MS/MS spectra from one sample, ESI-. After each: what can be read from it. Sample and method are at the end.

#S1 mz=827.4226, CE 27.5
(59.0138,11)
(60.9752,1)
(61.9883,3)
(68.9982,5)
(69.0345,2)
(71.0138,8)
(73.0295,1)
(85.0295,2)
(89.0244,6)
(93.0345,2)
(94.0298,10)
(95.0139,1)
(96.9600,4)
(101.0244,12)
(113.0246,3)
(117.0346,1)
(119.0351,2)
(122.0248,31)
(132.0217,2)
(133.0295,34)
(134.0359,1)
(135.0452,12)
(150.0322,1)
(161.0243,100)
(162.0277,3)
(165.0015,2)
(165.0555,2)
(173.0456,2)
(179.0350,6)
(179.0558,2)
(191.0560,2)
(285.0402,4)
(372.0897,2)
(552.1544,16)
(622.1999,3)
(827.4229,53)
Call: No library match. No formula scored well. By mass alone: 101.0244 C4H5O3-, 94.0298 C5H4NO-, 89.0244 C3H5O3-, 71.0138 C3H3O2-, 59.0138 C2H3O2-.

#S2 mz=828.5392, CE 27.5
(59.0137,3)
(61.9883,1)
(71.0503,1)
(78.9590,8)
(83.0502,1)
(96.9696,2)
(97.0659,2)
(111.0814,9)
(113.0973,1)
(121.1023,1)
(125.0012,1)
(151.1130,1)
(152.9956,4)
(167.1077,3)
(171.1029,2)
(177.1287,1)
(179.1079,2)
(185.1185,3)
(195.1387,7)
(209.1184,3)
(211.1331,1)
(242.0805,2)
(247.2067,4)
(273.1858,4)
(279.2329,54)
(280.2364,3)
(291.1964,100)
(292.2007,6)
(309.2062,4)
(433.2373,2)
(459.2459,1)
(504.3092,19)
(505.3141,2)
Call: Best ion formula, uncertain: C44H79NO11P-. Confidence 0.76.
Annotated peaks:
504.3092: C25H47NO7P-
291.1964: C18H27O3-
279.2329: C18H31O2-
195.1387: C12H19O2-
152.9956: C3H6O5P-
111.0814: C7H11O-
78.9590: O3P-

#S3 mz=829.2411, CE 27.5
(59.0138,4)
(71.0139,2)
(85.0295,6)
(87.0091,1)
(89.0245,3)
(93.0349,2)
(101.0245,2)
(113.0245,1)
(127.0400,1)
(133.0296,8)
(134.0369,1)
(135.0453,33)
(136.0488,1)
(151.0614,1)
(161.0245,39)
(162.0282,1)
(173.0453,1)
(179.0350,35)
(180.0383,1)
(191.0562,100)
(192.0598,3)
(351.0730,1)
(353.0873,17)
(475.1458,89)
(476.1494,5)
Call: Likely formula C36H46O22 ([M-H]-, ion C36H45O22-). Confidence 0.82.
Annotated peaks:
475.1458: C20H27O13-
191.0562: C7H11O6-
179.0350: C9H7O4-
161.0245: C9H5O3-
135.0453: C8H7O2-
133.0296: C8H5O2-
85.0295: C4H5O2-
59.0138: C2H3O2-

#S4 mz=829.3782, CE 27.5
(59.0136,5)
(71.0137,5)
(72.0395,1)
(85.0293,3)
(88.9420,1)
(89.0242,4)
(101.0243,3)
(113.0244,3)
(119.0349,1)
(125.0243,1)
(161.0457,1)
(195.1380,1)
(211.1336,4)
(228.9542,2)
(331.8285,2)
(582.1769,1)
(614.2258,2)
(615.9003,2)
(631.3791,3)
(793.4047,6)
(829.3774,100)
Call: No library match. No formula scored well. Precursor loses HCl to 793.4047. By mass alone: 161.0457 C6H9O5-, 125.0243 C6H5O3-, 113.0244 C5H5O3-, 101.0243 C4H5O3-, 89.0242 C3H5O3-, 85.0293 C4H5O2-, 71.0137 C3H3O2-, 59.0136 C2H3O2-. Commonly read as 161.0457 (hexose fragment), 113.0244 (hexuronic acid or hexose fragment), 89.0242 (lactate), though other structures fit.

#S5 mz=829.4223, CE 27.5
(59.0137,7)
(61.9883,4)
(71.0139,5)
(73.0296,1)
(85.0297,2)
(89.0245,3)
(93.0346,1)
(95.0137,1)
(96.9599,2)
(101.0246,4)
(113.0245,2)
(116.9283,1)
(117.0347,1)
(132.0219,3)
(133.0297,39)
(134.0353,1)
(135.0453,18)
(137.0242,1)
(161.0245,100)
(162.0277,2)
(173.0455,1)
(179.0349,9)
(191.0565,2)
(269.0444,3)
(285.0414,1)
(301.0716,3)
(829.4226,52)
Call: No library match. No formula scored well. By mass alone: 71.0139 C3H3O2-, 59.0137 C2H3O2-.

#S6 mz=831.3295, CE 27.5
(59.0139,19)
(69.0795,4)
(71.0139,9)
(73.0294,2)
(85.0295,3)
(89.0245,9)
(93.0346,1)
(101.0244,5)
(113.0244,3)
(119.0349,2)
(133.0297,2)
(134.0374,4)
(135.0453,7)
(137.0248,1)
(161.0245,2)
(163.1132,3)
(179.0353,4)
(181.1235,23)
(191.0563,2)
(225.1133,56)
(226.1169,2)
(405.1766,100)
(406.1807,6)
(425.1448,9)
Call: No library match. No formula scored well. By mass alone: 101.0244 C4H5O3-, 89.0245 C3H5O3-, 71.0139 C3H3O2-, 59.0139 C2H3O2-.

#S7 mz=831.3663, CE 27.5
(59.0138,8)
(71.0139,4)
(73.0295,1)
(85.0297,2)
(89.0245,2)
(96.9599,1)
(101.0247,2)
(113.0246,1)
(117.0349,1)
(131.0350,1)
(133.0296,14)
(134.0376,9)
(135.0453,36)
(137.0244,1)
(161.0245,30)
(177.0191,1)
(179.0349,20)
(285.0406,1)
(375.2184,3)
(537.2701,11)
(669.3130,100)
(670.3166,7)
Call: Best ion formula, uncertain: C39H59O19-. Confidence 0.51.
Annotated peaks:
669.3130: C33H49O14-
537.2701: C28H41O10-
179.0349: C9H7O4-
161.0245: C9H5O3-
135.0453: C8H7O2-
133.0296: C8H5O2-
71.0139: C3H3O2-
59.0138: C2H3O2-

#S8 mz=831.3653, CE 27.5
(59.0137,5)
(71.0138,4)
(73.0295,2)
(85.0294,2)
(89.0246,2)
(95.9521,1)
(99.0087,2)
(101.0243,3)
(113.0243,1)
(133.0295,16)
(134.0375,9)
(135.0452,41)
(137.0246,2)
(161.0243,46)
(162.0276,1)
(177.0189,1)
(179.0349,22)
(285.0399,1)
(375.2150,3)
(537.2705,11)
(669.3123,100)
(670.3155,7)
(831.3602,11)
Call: Best ion formula, uncertain: C39H59O19-. Confidence 0.51.
Annotated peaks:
831.3602: C39H59O19- precursor
669.3123: C33H49O14-
537.2705: C28H41O10-
179.0349: C9H7O4-
161.0243: C9H5O3-
135.0452: C8H7O2-
133.0295: C8H5O2-
71.0138: C3H3O2-
59.0137: C2H3O2-

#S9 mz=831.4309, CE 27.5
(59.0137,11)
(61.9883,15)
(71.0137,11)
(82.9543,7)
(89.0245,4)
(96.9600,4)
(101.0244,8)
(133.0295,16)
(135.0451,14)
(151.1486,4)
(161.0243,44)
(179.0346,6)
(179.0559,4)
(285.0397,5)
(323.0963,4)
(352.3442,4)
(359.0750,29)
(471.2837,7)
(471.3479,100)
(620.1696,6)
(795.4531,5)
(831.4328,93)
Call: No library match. No formula scored well. By mass alone: 101.0244 C4H5O3-, 71.0137 C3H3O2-, 59.0137 C2H3O2-.

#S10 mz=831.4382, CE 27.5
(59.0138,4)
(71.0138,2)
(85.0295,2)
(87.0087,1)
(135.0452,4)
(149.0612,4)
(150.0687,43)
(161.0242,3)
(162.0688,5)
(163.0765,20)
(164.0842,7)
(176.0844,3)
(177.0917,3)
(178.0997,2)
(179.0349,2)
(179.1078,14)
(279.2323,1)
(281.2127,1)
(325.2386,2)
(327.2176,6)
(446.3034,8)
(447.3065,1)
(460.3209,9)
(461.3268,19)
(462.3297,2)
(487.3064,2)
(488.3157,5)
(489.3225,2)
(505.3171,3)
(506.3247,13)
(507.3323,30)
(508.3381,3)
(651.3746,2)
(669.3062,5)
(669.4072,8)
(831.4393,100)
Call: Likely formula C41H68O17 ([M-H]-, ion C41H67O17-). Confidence 0.79.
Annotated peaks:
831.4393: C41H67O17- precursor
669.4072: C32H61O14-
507.3323: C29H47O7-
506.3247: C29H46O7-•
505.3171: C29H45O7-
489.3225: C29H45O6-
488.3157: C29H44O6-•
487.3064: C29H43O6-
461.3268: C28H45O5-
460.3209: C28H44O5-•
446.3034: C27H42O5-•
327.2176: C18H31O5-
325.2386: C19H33O4-
179.1078: C11H15O2-
179.0349: C9H7O4-
177.0917: C11H13O2-
164.0842: C10H12O2-•
163.0765: C10H11O2-
162.0688: C10H10O2-•
161.0242: C9H5O3-
150.0687: C9H10O2-•
149.0612: C9H9O2-
135.0452: C8H7O2-
85.0295: C4H5O2-
71.0138: C3H3O2-
59.0138: C2H3O2-

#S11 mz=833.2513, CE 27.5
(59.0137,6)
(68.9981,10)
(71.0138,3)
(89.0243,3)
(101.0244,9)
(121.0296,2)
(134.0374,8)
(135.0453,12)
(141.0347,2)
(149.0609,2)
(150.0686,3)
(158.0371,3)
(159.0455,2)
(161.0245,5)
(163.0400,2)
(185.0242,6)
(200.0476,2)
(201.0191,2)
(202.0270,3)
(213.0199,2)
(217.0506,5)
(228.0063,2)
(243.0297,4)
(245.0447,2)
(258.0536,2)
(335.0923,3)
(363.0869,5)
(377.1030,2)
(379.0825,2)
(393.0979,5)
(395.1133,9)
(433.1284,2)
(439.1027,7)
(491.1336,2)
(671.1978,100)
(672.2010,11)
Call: Best ion formula, uncertain: C39H45O20-. Confidence 0.60.
Annotated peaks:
671.1978: C33H35O15-
395.1133: C22H19O7-
393.0979: C22H17O7-
217.0506: C12H9O4-
161.0245: C9H5O3-
135.0453: C8H7O2-
101.0244: C4H5O3-
68.9981: C3HO2-
59.0137: C2H3O2-

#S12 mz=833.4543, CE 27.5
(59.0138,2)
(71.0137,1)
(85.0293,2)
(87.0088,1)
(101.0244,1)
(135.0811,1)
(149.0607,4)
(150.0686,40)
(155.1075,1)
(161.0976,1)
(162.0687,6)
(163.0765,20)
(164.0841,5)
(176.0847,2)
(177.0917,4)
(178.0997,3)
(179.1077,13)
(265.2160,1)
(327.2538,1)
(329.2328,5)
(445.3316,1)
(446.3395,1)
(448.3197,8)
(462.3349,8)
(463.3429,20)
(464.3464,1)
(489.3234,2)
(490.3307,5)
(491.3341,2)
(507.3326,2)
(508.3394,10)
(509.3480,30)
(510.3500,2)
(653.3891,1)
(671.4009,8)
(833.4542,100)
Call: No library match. No formula scored well. Precursor loses C6H10O5 to 671.4009, C12H20O10 to 509.3480. By mass alone: 85.0293 C4H5O2-, 59.0138 C2H3O2-.

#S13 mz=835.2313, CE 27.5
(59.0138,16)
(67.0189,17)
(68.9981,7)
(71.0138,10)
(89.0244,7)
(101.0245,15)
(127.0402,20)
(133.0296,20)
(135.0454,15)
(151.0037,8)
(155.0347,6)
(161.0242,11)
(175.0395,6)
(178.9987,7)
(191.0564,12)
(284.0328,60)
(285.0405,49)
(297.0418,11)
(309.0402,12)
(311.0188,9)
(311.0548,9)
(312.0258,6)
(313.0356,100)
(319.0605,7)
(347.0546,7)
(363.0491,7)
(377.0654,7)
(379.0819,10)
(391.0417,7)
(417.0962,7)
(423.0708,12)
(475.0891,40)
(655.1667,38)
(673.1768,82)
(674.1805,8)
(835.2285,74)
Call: Likely formula C38H44O21 ([M-H]-, ion C38H43O21-). Confidence 0.86.
Annotated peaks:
835.2285: C38H43O21- precursor
673.1768: C32H33O16-
655.1667: C32H31O15-
475.0891: C22H19O12-
313.0356: C16H9O7-
309.0402: C17H9O6-
297.0418: C16H9O6-
285.0405: C15H9O6-
284.0328: C15H8O6-•
191.0564: C7H11O6-
175.0395: C10H7O3-
161.0242: C9H5O3-
155.0347: C7H7O4-
135.0454: C8H7O2-
133.0296: C8H5O2-
127.0402: C6H7O3-
101.0245: C4H5O3-
89.0244: C3H5O3-
71.0138: C3H3O2-
68.9981: C3HO2-
67.0189: C4H3O-
59.0138: C2H3O2-

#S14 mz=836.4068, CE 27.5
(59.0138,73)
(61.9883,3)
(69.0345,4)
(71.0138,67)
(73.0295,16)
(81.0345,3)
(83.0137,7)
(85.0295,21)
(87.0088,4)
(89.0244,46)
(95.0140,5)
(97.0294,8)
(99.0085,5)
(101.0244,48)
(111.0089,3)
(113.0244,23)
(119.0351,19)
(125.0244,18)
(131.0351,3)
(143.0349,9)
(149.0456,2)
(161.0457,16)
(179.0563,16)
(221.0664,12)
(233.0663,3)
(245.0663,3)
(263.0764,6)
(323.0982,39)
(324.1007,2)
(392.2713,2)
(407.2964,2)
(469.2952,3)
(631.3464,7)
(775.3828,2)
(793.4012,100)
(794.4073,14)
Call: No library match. No formula scored well. Precursor loses HNCO to 793.4012. By mass alone: 161.0457 C6H9O5-, 125.0244 C6H5O3-, 119.0351 C4H7O4-, 113.0244 C5H5O3-, 101.0244 C4H5O3-, 97.0294 C5H5O2-, 89.0244 C3H5O3-, 85.0295 C4H5O2-, 83.0137 C4H3O2-, 73.0295 C3H5O2-, 71.0138 C3H3O2-, 59.0138 C2H3O2-. Commonly read as 161.0457 (hexose fragment), 113.0244 (hexuronic acid or hexose fragment), 89.0244 (lactate), though other structures fit.

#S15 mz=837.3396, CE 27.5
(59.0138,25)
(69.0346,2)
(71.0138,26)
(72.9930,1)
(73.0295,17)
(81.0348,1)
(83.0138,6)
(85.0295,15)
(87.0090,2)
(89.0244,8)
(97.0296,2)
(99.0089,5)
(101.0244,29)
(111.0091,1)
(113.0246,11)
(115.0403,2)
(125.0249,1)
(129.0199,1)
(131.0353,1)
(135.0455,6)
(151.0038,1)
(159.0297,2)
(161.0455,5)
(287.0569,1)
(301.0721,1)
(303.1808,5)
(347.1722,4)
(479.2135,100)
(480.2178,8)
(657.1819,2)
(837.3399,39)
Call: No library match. No formula scored well. By mass alone: 113.0246 C5H5O3-, 101.0244 C4H5O3-, 89.0244 C3H5O3-, 85.0295 C4H5O2-, 83.0138 C4H3O2-, 73.0295 C3H5O2-, 71.0138 C3H3O2-, 59.0138 C2H3O2-.

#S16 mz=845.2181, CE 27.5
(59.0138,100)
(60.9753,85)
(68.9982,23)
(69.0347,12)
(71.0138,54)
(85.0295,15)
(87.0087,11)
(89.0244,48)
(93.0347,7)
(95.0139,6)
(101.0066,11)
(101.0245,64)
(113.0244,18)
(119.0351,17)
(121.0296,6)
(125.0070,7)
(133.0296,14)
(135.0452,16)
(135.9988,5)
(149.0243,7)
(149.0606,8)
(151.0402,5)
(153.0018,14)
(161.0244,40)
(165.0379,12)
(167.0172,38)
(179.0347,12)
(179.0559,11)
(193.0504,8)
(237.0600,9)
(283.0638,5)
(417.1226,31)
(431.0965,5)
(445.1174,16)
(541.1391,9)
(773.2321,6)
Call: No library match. No formula scored well. By mass alone: 149.0243 C8H5O3-, 119.0351 C4H7O4-, 113.0244 C5H5O3-, 101.0245 C4H5O3-, 95.0139 C5H3O2-, 93.0347 C6H5O-, 89.0244 C3H5O3-, 87.0087 C3H3O3-, 85.0295 C4H5O2-, 71.0138 C3H3O2-, 69.0347 C4H5O-, 59.0138 C2H3O2-. Commonly read as 113.0244 (hexuronic acid or hexose fragment), 89.0244 (lactate), though other structures fit.
